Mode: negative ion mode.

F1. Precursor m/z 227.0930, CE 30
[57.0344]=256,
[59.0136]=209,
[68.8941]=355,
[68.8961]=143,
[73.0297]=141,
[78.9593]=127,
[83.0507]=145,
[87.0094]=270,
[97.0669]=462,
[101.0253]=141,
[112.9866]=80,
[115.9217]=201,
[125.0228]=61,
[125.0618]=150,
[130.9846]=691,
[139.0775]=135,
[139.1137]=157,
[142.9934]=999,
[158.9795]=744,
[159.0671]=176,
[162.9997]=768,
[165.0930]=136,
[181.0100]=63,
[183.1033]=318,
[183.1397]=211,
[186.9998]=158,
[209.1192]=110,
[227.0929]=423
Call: Neutral losses: CO2 to 183.1033. Ion formula probably C11H15O5-. This ion alone may not settle the call. Some main peaks are unassigned, so the spectrum may be mixed. The spectrum may be mixed. RT 880 s.

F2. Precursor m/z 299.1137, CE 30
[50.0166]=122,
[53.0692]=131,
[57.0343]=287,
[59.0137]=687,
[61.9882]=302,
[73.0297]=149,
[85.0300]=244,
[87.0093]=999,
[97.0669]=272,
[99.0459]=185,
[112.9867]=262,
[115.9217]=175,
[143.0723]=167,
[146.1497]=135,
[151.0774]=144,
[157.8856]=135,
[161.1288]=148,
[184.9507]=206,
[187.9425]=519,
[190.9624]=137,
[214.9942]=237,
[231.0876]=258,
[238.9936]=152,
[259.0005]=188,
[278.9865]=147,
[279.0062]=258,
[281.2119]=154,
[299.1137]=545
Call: Ion formula probably C14H19O7-. This scan alone may not settle the call. (p = 0.79). RT 885 s.

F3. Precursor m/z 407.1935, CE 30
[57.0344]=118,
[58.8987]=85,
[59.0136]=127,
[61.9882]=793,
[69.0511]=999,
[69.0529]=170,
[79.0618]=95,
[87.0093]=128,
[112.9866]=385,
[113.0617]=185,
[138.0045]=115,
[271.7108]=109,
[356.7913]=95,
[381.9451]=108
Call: Fragments with one fitting formula: 87.0093 C3H3O3-, 59.0136 C2H3O2-, 57.0344 C3H5O-. RT 885 s.

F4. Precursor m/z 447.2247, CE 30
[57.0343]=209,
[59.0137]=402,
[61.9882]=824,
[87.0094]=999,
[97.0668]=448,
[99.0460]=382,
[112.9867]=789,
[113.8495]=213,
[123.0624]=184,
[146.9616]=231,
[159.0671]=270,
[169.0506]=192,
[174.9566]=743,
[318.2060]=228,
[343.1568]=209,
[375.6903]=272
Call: Fragments with one fitting formula: 87.0094 C3H3O3-, 59.0137 C2H3O2-, 57.0343 C3H5O-. The spectrum may be mixed. RT 885 s.

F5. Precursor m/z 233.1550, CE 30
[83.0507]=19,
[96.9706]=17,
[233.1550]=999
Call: Ion formula probably C15H21O2-. (p = 0.64). RT 887 s.

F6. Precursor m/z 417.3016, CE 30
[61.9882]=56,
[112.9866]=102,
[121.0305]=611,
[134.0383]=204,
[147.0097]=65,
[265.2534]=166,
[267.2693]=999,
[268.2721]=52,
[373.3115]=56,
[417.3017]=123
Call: [M-H]- of C26H42O4; a weak lead is 2-octadecoxycarbonylbenzoic acid, CCCCCCCCCCCCCCCCCCOC(=O)c1ccccc1C(=O)O or something close to it. (p = 0.52). RT 888 s.
Candidates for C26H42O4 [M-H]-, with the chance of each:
2-octadecoxycarbonylbenzoic acid, CCCCCCCCCCCCCCCCCCOC(=O)c1ccccc1C(=O)O: 0.32
2-(16-methylheptadecoxycarbonyl)benzoic acid, CC(C)CCCCCCCCCCCCCCCOC(=O)c1ccccc1C(=O)O: 0.16
something else: 0.52

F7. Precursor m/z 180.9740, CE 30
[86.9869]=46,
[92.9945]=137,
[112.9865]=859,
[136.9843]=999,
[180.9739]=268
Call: Reads as inorganic or metal-containing ion. (p = 0.80). RT 890 s.

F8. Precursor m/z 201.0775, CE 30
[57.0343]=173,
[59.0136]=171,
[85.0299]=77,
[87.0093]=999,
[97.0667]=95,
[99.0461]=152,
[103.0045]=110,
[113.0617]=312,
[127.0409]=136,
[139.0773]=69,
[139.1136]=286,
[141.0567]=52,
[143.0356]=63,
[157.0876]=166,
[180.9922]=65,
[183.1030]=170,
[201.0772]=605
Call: Neutral losses: CO2 to 157.0876. Ion formula probably C9H13O5-. (p = 0.85). RT 890 s.

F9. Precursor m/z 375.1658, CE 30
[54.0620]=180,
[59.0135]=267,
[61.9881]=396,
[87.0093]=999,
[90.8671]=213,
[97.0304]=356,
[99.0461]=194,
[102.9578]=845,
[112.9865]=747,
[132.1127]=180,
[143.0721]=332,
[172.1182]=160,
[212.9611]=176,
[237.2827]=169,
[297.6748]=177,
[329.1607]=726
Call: Neutral losses: CH2O2 to 329.1607. Ion formula probably C17H27O9-. This scan alone may not settle the call. Some main peaks are unassigned, so the spectrum may be mixed. RT 890 s.

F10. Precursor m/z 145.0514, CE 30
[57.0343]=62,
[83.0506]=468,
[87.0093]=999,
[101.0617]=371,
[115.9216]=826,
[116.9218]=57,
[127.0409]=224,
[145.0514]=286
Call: Neutral losses: H2O to 127.0409, CO2 to 101.0617. Ion formula probably C6H9O4-. (p = 0.90). RT 897 s.

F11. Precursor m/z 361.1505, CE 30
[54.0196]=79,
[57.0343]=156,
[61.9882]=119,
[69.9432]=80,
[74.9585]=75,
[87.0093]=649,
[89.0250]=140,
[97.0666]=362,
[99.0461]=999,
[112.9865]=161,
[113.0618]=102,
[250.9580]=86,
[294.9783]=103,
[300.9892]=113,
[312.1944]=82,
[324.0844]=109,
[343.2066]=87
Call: Fragments with one fitting formula: 97.0666 C6H9O-, 89.0250 C3H5O3-, 87.0093 C3H3O3-, 57.0343 C3H5O-. RT 898 s.

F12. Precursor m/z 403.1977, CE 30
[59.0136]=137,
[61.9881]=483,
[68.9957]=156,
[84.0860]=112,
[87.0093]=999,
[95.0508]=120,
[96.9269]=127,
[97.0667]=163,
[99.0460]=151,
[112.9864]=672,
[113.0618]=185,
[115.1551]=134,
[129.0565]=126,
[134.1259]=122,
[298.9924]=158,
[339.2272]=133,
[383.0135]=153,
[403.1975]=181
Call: Ion formula probably C19H31O9-. This spectrum alone may not be enough to confirm it. Some main peaks are unassigned, so the spectrum may be mixed. The spectrum may be mixed. RT 898 s.

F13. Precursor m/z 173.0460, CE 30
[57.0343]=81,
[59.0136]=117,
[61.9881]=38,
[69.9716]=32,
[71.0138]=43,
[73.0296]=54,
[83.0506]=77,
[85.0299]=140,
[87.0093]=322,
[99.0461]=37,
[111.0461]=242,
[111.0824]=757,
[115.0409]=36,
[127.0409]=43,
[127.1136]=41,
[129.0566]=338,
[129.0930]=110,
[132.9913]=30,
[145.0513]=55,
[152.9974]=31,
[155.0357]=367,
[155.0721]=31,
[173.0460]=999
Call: Neutral losses: H2O to 155.0357, CO2 to 129.0566. Ion formula C7H9O5-; adduct and structure open. (p = 0.91) The spectrum may be mixed. RT 903 s.

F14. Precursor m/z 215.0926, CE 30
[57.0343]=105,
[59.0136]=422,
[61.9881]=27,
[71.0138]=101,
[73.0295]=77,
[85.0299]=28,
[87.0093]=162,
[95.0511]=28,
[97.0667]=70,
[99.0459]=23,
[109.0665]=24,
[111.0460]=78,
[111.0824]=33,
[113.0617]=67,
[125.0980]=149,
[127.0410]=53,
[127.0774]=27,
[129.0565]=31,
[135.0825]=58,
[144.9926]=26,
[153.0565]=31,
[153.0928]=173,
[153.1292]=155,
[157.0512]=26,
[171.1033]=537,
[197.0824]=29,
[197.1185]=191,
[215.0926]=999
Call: Neutral losses: CO2 to 171.1033. Ion formula probably C10H15O5-. (p = 0.84) The spectrum may be mixed. RT 903 s.

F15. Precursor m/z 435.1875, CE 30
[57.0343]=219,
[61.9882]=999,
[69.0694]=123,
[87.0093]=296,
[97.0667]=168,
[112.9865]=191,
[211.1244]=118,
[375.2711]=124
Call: Ion formula probably C19H31O11-. This ion alone may not settle the call. Some main peaks are unassigned, so the spectrum may be mixed. RT 903 s.

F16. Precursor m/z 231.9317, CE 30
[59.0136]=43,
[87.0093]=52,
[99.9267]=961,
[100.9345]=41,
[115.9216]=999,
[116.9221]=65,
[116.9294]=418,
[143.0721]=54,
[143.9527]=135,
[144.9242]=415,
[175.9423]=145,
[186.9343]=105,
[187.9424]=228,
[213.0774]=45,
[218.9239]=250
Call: Reads as inorganic or metal-containing ion. (p = 0.80). RT 907 s.

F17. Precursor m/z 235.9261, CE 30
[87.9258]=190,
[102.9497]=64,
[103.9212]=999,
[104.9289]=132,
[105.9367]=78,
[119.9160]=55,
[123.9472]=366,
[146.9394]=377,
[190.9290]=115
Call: Reads as inorganic or metal-containing ion. (p = 0.80). RT 907 s.

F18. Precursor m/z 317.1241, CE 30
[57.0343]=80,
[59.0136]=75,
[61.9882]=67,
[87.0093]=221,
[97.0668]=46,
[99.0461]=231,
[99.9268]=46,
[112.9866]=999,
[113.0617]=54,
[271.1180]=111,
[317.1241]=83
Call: Neutral losses: CH2O2 to 271.1180. Ion formula probably C14H21O8-. This spectrum alone may not be enough to confirm it. RT 908 s.

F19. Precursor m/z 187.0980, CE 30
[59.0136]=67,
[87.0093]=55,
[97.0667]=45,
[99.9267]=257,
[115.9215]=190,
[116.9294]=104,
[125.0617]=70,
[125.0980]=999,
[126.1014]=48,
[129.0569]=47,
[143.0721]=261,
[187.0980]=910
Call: C9H15O4-; most likely C9H16O4 as [M-H]-. No structure assigned. (p = 0.88). RT 908 s.
Candidates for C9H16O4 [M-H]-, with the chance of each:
Azelaic acid, O=C(O)CCCCCCCC(=O)O: 0.17
Aspinonene, CC(O)C=CC(O)(CO)C1OC1C: 0.04
something else: 0.79

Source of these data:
Species: Homo sapiens
Instrument: Thermo Q Exactive Orbitrap
Preparation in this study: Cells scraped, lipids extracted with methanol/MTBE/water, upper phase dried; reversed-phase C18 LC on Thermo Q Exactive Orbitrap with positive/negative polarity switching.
Study design: Untargeted lipidomics of MiaPaCa-2 pancreatic cancer cells compared between control and cystine limitation stress adapted (CLSA) cells. The study asks how chronic cystine limitation reprograms lipid metabolism.
Run details: material: pancreatic cancer cells; strain: MiaPaCa-2; extract: methanol/MTBE/water lipid extraction (upper MTBE phase); chromatography: Reversed phase; Cadenza CD-C18 HPLC column (3.0 μm) 2.0 mm i.d. x 150 mm length (Imtakt, CD025)
Study: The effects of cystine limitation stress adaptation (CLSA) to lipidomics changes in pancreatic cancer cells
